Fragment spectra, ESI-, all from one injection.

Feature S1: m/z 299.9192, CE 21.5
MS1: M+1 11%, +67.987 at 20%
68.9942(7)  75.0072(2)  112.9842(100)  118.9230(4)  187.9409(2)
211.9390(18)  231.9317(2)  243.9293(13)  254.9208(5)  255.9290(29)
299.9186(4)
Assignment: Likely inorganic or metal-containing ion. Confidence 0.80. RT 29.1 min.

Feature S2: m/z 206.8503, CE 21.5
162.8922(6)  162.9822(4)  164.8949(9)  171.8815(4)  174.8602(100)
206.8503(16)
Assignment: Likely inorganic or metal-containing ion. Confidence 0.80. The spectrum may be mixed. RT 29.1 min.

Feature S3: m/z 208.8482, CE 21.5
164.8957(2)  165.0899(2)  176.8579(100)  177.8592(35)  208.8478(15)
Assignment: Likely inorganic or metal-containing ion. Confidence 0.80. RT 29.1 min.

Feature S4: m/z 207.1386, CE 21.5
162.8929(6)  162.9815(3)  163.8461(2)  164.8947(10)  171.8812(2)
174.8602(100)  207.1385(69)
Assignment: Ion formula C13H19O2-; adduct and structure open. Possibly formed in the source. Some main peaks are unassigned, so the spectrum may be mixed. The spectrum may be mixed. RT 29.1 min.

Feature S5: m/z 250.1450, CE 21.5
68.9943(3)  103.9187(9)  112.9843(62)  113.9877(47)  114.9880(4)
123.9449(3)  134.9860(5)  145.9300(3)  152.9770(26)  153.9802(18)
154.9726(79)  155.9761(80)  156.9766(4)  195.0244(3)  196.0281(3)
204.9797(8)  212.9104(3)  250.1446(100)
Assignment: Likely inorganic or metal-containing ion. Confidence 0.80. The spectrum may be mixed. RT 29.1 min.

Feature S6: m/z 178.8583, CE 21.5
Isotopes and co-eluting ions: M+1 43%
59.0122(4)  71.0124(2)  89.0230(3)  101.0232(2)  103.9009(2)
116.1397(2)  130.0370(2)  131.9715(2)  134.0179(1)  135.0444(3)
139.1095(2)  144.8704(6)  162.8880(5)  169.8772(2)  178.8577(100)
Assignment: Likely inorganic or metal-containing ion. This scan alone may not settle the call. Confidence 0.78. RT 29.1 min.

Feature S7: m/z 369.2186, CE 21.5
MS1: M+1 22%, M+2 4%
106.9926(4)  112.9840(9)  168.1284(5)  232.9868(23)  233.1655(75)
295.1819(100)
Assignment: Ranked ion formulas (unconfirmed): C22H29N2O3- (61% of fragment height). The first would be C22H30N2O3 as [M-H]-. If C22H29N2O3-: assigned ions: 295.1819 C19H23N2O-, 233.1655 C14H21N2O-. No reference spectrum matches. RT 29.1 min.

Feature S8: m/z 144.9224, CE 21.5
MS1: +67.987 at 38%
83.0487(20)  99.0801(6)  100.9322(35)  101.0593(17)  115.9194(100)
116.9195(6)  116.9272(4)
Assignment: Likely inorganic or metal-containing ion. Confidence 0.80. RT 29.1 min.

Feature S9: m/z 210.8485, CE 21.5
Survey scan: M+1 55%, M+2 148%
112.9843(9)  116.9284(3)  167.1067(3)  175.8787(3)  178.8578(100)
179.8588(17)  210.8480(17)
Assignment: Likely inorganic or metal-containing ion. Confidence 0.80. RT 29.1 min.

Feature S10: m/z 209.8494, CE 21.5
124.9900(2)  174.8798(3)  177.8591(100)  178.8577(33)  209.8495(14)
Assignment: Likely inorganic or metal-containing ion. Confidence 0.80. RT 29.1 min.

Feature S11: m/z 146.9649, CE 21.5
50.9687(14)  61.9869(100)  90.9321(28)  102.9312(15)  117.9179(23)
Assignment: Likely inorganic or metal-containing ion. Confidence 0.65. The spectrum may be mixed. RT 29.1 min.

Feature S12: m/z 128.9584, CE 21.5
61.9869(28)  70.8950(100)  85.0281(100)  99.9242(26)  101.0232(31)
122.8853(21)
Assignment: Likely inorganic or metal-containing ion. This scan alone may not settle the call. Confidence 0.78. The spectrum may be mixed. RT 29.1 min.

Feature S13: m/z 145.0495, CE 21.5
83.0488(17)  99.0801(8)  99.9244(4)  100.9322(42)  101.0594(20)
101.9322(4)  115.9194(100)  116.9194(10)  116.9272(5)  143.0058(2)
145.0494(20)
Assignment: Likely inorganic or metal-containing ion. Confidence 0.80. The spectrum may be mixed. RT 29.1 min.

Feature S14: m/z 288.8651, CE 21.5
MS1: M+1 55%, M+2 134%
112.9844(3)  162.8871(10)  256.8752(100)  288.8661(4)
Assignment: Likely inorganic or metal-containing ion. This scan alone may not settle the call. Confidence 0.78. RT 29.1 min.

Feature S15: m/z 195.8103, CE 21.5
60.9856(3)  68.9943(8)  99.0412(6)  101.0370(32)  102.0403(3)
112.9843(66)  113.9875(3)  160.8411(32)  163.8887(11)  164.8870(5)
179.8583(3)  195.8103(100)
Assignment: Likely inorganic or metal-containing ion. Confidence 0.80. RT 29.1 min.

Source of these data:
Organism: Solanum lycopersicum
MS platform: Thermo Q Exactive Plus Orbitrap
Treatment: hypoxia (48 h waterlogging)
Material: roots
Strain: Moneymaker
Extract: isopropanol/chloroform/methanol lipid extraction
Method: C30 reversed phase, negative mode
Run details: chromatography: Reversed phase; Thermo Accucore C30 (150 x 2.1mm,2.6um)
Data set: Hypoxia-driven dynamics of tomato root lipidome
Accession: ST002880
